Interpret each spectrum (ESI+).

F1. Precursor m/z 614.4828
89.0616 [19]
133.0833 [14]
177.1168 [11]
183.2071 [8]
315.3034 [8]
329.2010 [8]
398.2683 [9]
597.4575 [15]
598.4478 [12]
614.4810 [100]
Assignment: Mass differences fit NH3 to 597.4575. The ion is C31H68NO10+. A better scan would help confirm this. RT = 7.2 min

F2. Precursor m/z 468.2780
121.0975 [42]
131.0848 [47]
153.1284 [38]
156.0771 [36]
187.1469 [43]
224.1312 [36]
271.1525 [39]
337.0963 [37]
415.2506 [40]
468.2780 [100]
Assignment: Fragments with one fitting formula: 153.1284 C10H17O+. No confident formula. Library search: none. RT = 5.2 min

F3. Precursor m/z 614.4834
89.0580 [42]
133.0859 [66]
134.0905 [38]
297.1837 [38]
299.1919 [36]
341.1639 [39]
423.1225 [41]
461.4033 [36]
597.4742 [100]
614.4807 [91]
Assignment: The ion is C31H68NO10+. A better scan would help confirm this. Much of the strong signal is not assigned to this ion. RT = 7.0 min

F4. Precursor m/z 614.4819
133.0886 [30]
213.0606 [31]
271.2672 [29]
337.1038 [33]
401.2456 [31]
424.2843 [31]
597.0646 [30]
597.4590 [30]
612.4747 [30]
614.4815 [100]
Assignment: Ion formula probably C31H68NO10+. A better scan would help confirm this. RT = 7.0 min

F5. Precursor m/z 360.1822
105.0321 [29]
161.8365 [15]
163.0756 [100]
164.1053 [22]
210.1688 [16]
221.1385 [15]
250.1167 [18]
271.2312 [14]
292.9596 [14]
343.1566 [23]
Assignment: Mass differences fit NH3 to 343.1566. Ion formula probably C20H26NO5+. A better scan would help confirm this. Much of the strong signal is not assigned to this ion. RT = 6.2 min

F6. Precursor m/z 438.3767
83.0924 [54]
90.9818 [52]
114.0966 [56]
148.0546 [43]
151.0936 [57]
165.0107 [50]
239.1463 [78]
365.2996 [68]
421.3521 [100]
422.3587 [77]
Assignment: Mass differences fit NH3 to 421.3521. Ion formula probably C23H52NO6+. A better scan would help confirm this. Much of the strong signal is not assigned to this ion. RT = 7.1 min

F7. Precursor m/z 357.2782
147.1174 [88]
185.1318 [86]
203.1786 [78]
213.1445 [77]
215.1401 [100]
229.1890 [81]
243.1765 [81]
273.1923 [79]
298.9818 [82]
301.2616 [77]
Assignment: Ion formula probably C24H37O2+. A better scan would help confirm this. Much of the strong signal is not assigned to this ion. RT = 5.5 min

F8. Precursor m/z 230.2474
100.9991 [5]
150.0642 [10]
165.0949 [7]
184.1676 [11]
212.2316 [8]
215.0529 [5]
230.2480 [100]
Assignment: The ion is C14H32NO+. A better scan would help confirm this. RT = 5.1 min

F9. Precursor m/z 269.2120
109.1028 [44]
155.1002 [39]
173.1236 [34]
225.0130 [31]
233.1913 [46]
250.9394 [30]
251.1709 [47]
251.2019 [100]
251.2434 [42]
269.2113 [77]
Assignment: Mass differences fit H2O to 251.2019, 2 H2O to 233.1913. The ion is C16H29O3+. A better scan would help confirm this. Much of the strong signal is not assigned to this ion. RT = 5.9 min

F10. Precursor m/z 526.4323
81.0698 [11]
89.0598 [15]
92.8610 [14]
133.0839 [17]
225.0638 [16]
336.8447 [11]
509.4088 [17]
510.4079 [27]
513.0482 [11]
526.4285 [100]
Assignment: Ion formula probably C27H60NO8+. A better scan would help confirm this. RT = 7.0 min

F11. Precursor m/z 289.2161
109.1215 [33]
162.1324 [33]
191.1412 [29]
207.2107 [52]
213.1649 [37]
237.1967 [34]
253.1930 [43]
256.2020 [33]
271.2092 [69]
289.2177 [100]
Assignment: Mass differences fit 2 H2O to 253.1930. Ion formula probably C19H29O2+. RT = 5.4 min

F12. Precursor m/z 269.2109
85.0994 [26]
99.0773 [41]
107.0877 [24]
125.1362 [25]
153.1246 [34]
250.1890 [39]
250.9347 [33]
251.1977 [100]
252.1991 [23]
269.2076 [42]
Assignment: Ion formula probably C16H29O3+. Much of the strong signal is not assigned to this ion. RT = 5.9 min

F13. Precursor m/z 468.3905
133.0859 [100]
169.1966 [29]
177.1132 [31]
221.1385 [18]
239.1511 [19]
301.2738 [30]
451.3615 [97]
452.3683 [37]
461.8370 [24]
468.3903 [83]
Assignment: Mass differences fit NH3 to 451.3615. Ion formula probably C24H54NO7+. RT = 6.8 min

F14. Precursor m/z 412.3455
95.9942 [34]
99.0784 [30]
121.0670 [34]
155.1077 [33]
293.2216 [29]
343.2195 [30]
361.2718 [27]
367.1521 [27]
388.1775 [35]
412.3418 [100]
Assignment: Fragments with one fitting formula: 155.1077 C9H15O2+. No confident formula. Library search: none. RT = 6.4 min

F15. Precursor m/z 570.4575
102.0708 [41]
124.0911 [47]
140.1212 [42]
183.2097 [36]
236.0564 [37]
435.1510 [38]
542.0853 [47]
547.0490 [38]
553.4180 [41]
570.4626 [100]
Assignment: Ion formula probably C29H64NO9+. A better scan would help confirm this. Much of the strong signal is not assigned to this ion. RT = 7.0 min

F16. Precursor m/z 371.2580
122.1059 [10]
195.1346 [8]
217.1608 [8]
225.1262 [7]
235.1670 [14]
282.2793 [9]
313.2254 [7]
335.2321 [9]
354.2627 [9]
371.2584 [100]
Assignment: Ion formula probably C24H35O3+. RT = 6.0 min

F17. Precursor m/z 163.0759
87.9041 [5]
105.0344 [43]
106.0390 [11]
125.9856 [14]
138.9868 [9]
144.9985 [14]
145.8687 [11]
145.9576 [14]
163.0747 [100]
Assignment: Ion formula probably C10H11O2+. RT = 6.3 min

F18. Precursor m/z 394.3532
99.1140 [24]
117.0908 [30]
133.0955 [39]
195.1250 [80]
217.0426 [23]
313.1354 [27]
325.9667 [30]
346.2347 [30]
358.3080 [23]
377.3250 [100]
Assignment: Mass differences fit NH3 to 377.3250. Ion formula probably C21H48NO5+. RT = 7.1 min

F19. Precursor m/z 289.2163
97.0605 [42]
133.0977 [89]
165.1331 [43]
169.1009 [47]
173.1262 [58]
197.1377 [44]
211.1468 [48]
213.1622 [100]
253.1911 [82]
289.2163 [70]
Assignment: The ion is C19H29O2+. Much of the strong signal is not assigned to this ion. RT = 5.1 min

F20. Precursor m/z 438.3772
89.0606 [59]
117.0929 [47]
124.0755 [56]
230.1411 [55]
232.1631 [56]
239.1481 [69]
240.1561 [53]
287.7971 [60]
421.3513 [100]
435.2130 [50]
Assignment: Mass differences fit NH3 to 421.3513. The ion is C23H52NO6+. A better scan would help confirm this. Much of the strong signal is not assigned to this ion. RT = 7.0 min

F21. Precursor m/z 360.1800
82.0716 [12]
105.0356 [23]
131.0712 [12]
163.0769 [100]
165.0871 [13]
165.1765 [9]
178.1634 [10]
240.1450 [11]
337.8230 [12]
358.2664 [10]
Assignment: The ion is C20H26NO5+. A better scan would help confirm this. RT = 6.1 min

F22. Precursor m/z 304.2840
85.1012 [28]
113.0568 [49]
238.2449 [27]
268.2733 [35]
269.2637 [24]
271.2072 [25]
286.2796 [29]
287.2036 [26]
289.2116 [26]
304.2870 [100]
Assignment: Ion formula probably C17H38NO3+. A better scan would help confirm this. Much of the strong signal is not assigned to this ion. RT = 5.2 min

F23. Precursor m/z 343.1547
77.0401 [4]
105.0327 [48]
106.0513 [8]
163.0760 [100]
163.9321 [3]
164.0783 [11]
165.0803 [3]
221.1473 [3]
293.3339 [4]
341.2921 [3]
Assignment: [M+H]+ of C20H22O5; best candidate, uncertain: Di(propylene glycol) dibenzoate, CC(COCC(C)OC(=O)c1ccccc1)OC(=O)c1ccccc1. A better scan would help confirm this. RT = 6.3 min.
Possible structures for C20H22O5 [M+H]+ (probability): Di(propylene glycol) dibenzoate, CC(COCC(C)OC(=O)c1ccccc1)OC(=O)c1ccccc1: 0.56; 2-(2-benzoyloxypropoxy)propyl benzoate, CC(COC(=O)c1ccccc1)OCC(C)OC(=O)c1ccccc1: 0.06; 3-(3-benzoyloxypropoxy)propyl benzoate, O=C(OCCCOCCCOC(=O)c1ccccc1)c1ccccc1: 0.05; not listed: 0.33

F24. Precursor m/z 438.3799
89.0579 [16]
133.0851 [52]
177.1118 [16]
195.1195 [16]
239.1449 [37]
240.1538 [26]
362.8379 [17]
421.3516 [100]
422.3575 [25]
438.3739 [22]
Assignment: Mass differences fit NH3 to 421.3516. The ion is C23H52NO6+. A better scan would help confirm this. RT = 7.0 min

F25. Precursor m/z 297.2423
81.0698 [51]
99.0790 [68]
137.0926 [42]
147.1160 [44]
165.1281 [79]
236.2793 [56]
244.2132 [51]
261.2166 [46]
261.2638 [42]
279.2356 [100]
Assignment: The ion is C18H33O3+. Much of the strong signal is not assigned to this ion. RT = 6.5 min

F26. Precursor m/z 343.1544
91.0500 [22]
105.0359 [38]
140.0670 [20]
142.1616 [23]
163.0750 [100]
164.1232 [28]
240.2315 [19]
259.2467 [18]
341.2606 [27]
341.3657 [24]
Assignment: Ion formula probably C20H23O5+. Much of the strong signal is not assigned to this ion. RT = 6.2 min

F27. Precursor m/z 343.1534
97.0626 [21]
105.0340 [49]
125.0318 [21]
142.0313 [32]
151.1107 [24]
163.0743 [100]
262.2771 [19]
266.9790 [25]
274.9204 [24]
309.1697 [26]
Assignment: [M+H]+ of C20H22O5; best candidate, uncertain: Di(propylene glycol) dibenzoate, CC(COCC(C)OC(=O)c1ccccc1)OC(=O)c1ccccc1. Much of the strong signal is not assigned to this ion. RT = 6.2 min

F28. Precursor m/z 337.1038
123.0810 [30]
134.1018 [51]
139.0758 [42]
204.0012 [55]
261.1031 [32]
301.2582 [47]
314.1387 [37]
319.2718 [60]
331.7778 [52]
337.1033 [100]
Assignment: The ion is C18H18NaO5+. Another ion of the same compound would help confirm this. Much of the strong signal is not assigned to this ion. RT = 5.5 min

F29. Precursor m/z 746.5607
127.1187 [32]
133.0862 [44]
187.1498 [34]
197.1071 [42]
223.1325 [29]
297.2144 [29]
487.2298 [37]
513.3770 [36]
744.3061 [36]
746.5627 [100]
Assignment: The ion is C37H80NO13+. A better scan would help confirm this. Much of the strong signal is not assigned to this ion. RT = 7.1 min

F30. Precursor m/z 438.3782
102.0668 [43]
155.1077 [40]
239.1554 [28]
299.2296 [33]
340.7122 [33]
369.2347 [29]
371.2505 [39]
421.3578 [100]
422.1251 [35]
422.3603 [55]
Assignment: The ion is C23H52NO6+. A better scan would help confirm this. RT = 7.1 min

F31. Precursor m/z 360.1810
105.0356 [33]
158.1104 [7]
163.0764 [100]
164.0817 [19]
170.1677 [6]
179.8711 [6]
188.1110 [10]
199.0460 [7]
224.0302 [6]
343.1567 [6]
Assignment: The ion is C20H26NO5+. A better scan would help confirm this. RT = 6.2 min

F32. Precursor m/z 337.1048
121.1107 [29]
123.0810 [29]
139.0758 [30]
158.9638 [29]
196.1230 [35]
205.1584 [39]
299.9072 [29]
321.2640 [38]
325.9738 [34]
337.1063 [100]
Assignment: Ion formula probably C18H18NaO5+. Another ion of the same compound would help confirm this. RT = 5.9 min

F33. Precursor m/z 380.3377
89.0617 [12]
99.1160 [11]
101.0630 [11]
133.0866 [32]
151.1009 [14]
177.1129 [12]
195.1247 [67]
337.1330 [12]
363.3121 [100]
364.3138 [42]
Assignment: Mass differences fit NH3 to 363.3121. Tentatively 3,6,9,12-Tetraoxatetracosan-1-ol, CCCCCCCCCCCCOCCOCCOCCOCCO or a related isomer (C20H42O5, [M+NH4]+). RT = 6.9 min

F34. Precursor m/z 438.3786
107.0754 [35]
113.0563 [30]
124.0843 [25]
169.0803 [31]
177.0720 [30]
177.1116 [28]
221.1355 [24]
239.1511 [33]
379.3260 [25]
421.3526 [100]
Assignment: Mass differences fit NH3 to 421.3526. The ion is C23H52NO6+. A better scan would help confirm this. Much of the strong signal is not assigned to this ion. RT = 7.0 min

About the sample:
Source: Homo sapiens
Acquired on: maXis
Study design: Skin swabs from healthy volunteers were collected weekly over 9 weeks while beauty product use was stopped, then a set of common products was applied, then normal routines resumed. The study asks how personal care products change skin chemistry and how long their ingredients persist.
Time: week 9
Material: skin swab, Armpit
Clinical group: healthy
Treatment: personal products resumed
Method: C18 positive ESI, maXis Q-TOF
Dataset: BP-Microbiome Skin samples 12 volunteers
